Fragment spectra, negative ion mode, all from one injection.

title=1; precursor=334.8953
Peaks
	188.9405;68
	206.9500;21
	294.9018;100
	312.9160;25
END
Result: Likely inorganic or metal-containing ion. RT 722 s.

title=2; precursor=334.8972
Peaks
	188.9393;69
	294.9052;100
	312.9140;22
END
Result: Likely inorganic or metal-containing ion. RT 723 s.

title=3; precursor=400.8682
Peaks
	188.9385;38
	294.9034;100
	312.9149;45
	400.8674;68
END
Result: Likely inorganic or metal-containing ion. RT 728 s.

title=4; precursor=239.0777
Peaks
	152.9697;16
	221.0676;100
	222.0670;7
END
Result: Likely formula C8H16O8 ([M-H]-, ion C8H15O8-). A better scan would help confirm this. RT 822 s.

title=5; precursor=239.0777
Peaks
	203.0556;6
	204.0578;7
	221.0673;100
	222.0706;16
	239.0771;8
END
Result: Likely formula C8H16O8 ([M-H]-, ion C8H15O8-). A better scan would help confirm this. RT 824 s.

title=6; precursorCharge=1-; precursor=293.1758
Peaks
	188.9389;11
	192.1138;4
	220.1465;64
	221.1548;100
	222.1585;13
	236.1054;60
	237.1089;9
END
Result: [M-H]- of C17H26O4; a weak lead is CC(C)(C)C1=CC(O)(CCC(=O)O)C=C(C(C)(C)C)C1=O or something close to it. RT 825 s.
Ranked candidates for C17H26O4 [M-H]-: CC(C)(C)C1=CC(O)(CCC(=O)O)C=C(C(C)(C)C)C1=O 0.34 | 2-(3,5-ditert-butyl-4-hydroxyphenoxy)propanoic acid, CC(Oc1cc(C(C)(C)C)c(O)c(C(C)(C)C)c1)C(=O)O 0.10 | not listed 0.56

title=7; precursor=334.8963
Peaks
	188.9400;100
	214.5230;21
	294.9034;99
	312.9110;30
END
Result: Likely inorganic or metal-containing ion. RT 893 s.

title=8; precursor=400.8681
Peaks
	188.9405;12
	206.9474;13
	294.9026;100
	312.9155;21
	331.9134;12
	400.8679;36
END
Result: Likely inorganic or metal-containing ion. RT 896 s.

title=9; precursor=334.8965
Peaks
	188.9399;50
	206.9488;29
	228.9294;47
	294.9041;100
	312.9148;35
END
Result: Likely inorganic or metal-containing ion. RT 896 s.

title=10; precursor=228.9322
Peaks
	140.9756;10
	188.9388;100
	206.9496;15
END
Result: Likely inorganic or metal-containing ion. RT 896 s.

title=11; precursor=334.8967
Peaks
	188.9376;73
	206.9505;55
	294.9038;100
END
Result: Likely inorganic or metal-containing ion. RT 897 s.

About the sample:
Organism: Asparagopsis taxiformis
Acquired on: Bruker timsTOF
Run details: sampling year: 2021; material: gametophyte thalli; time: Fall; site: Bat galim; sample source: sample; temp: 27
Study: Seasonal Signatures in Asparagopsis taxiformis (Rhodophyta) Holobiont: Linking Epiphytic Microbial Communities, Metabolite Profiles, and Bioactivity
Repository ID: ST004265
